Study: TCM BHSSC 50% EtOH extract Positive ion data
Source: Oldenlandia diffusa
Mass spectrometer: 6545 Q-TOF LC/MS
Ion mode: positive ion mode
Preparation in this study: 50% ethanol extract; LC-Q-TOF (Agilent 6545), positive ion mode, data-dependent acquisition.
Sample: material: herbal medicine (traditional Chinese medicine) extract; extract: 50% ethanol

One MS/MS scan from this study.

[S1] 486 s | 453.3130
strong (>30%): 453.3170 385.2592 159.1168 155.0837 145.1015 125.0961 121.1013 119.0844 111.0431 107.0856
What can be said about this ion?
Fragments with one fitting formula: 159.1168 C12H15+, 145.1015 C11H13+, 107.0856 C8H11+.
